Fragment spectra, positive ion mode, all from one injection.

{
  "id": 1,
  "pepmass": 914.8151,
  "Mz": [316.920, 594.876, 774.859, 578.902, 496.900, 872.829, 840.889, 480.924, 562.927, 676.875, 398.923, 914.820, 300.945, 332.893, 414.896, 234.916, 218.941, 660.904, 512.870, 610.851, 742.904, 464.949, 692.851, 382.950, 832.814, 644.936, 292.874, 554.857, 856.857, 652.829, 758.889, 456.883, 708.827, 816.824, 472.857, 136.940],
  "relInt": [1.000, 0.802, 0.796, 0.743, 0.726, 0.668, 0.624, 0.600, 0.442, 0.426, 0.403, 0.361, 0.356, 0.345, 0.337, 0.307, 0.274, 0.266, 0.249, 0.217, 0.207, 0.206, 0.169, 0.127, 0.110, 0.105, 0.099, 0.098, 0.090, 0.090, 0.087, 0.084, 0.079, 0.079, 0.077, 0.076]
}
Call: Tentative composition C58H108NO6+. A better scan would help confirm this. Much of the strong signal is not assigned to this ion. Retention time: 0.4 min.

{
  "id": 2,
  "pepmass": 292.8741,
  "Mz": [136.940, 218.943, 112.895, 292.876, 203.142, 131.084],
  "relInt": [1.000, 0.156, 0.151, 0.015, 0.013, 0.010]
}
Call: Probably not a sample metabolite as such: salt cluster ion, C2H6O6ClPNaK2+. Retention time: 0.4 min.

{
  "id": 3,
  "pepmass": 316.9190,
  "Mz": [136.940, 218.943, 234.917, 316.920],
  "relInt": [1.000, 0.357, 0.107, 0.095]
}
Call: Probably not a sample metabolite as such: salt cluster ion, C4H9O8PNaK2+. Retention time: 0.4 min.

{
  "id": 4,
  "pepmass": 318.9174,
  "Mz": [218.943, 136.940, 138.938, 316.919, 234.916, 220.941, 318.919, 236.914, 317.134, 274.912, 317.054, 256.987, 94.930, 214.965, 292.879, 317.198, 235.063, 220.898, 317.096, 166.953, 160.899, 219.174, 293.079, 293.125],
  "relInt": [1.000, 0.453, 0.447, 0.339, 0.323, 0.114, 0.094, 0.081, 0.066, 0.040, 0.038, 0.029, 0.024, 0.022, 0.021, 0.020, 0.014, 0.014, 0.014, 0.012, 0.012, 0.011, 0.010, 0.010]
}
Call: Likely inorganic or metal-containing ion. Retention time: 0.5 min.

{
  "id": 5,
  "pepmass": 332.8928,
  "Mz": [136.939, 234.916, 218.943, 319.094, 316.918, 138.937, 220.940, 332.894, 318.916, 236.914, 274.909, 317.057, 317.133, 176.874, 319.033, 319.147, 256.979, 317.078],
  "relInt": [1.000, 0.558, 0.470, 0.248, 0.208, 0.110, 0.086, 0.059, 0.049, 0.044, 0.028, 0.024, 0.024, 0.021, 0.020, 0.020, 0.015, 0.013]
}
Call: Likely inorganic or metal-containing ion. Retention time: 0.5 min.

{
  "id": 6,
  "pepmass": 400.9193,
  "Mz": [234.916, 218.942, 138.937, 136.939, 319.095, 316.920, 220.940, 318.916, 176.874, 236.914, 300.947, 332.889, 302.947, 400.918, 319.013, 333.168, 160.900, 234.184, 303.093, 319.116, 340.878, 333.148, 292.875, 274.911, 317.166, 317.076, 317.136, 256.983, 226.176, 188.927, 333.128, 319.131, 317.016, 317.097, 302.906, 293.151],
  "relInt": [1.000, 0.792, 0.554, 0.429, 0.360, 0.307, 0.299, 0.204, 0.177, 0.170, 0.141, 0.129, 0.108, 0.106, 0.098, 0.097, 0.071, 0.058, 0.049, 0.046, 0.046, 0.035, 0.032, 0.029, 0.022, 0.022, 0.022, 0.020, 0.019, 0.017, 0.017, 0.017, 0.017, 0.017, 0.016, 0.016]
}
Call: Likely inorganic or metal-containing ion. Retention time: 0.5 min.

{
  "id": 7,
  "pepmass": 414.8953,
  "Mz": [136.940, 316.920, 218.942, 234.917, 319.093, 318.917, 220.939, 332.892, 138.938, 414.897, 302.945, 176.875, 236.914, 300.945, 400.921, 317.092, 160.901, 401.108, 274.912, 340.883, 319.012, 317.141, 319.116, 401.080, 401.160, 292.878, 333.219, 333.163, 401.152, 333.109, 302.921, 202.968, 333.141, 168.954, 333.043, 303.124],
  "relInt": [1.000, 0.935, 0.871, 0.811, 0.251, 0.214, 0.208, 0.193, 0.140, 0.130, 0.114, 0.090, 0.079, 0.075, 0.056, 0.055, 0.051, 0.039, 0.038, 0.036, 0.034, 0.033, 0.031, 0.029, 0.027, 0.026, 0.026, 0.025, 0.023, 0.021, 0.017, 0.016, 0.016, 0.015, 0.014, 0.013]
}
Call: Likely inorganic or metal-containing ion. Retention time: 0.5 min.

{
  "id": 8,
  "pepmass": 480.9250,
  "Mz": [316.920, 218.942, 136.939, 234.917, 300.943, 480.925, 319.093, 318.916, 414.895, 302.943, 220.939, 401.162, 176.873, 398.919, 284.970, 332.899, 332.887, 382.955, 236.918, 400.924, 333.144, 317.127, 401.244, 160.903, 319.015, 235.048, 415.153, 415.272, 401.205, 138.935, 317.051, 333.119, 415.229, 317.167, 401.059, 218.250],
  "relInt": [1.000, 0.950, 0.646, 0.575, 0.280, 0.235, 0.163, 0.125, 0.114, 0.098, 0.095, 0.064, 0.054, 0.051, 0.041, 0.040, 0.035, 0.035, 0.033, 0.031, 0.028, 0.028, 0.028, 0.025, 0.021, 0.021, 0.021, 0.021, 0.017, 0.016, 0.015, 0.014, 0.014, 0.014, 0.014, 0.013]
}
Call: Likely inorganic or metal-containing ion. Retention time: 0.5 min.

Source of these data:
Organism: Homo sapiens
Material: plasma
Title: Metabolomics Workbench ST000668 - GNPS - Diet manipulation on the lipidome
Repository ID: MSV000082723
